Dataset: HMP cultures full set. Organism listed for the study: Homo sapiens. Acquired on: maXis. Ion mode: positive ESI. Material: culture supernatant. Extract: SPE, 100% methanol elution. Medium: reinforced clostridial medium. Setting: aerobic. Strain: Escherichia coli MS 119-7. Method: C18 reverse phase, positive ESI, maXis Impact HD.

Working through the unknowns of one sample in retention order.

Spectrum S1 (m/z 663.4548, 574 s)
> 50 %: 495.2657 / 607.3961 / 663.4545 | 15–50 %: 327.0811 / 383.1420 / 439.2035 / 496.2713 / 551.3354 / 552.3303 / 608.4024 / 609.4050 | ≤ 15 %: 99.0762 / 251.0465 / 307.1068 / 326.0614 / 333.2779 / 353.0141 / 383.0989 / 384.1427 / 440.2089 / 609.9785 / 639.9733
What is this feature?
Best ion formula, uncertain: C42H64O4P+. Likely class: Organic phosphoric acids and derivatives.
Fragment ions: 307.1068 C16H20O4P+ | 383.1420 C22H24O4P+ | 439.2035 C26H32O4P+ | 495.2657 C30H40O4P+ | 663.4545 C42H64O4P+ precursor

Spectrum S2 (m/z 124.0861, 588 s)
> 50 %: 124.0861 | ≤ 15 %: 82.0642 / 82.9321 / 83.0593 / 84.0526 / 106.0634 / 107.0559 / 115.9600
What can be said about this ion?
Ion formula C6H10N3+; adduct and structure open. This scan alone may not settle the call.

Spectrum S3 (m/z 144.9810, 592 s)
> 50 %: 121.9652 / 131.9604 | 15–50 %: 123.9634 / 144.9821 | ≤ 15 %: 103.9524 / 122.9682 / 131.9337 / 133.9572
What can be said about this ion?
Likely inorganic or metal-containing ion.

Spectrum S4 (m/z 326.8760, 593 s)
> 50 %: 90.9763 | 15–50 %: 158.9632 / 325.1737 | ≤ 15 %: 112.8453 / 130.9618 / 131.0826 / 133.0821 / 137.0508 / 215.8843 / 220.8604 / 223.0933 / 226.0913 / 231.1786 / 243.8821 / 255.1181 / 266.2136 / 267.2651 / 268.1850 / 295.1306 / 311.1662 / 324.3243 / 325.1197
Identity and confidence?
Reads as salt cluster ion (C2H4O4Cl2F3Na3K+). This scan alone may not settle the call.

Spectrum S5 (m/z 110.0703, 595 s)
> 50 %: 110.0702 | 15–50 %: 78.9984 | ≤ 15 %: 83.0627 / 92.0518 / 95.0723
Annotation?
Ion formula C5H8N3+; adduct and structure open. This scan alone may not settle the call.

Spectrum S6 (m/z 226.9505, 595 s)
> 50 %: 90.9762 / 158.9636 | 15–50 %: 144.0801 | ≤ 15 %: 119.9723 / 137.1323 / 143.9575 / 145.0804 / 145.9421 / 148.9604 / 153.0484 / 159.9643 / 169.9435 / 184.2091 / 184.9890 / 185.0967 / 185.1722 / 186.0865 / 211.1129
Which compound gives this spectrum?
Reads as salt cluster ion (C3HO4F3Na3+). This scan alone may not settle the call.

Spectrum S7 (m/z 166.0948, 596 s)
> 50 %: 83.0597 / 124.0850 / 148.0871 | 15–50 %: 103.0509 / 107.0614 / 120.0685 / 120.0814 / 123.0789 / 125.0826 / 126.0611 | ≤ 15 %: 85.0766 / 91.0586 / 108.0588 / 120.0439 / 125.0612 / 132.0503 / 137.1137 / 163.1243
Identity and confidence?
Mass differences fit C2H2O to 124.0850. Fragments with one fitting formula: 85.0766 C4H9N2+, 83.0597 C4H7N2+. Formula: undetermined. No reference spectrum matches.

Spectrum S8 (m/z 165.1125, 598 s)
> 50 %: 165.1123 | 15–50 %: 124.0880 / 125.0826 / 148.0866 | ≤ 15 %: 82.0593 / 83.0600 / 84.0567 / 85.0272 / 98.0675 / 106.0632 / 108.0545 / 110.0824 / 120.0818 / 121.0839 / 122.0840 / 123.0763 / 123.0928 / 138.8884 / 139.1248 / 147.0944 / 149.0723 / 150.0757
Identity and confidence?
Ion formula C8H13N4+; adduct and structure open. This scan alone may not settle the call.

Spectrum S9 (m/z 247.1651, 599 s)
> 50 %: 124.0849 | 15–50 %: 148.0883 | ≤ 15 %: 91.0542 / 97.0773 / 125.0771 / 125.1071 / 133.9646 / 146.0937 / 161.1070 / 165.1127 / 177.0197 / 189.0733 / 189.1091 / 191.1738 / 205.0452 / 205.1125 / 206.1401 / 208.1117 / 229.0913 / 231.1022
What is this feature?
Ion formula C12H19N6+; adduct and structure open. This scan alone may not settle the call. Much of the strong signal is not assigned to this ion.

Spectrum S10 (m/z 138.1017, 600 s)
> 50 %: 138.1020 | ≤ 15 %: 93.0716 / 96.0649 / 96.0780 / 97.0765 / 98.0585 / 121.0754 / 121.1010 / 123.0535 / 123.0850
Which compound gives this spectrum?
Ion formula C7H12N3+; adduct and structure open. This scan alone may not settle the call.
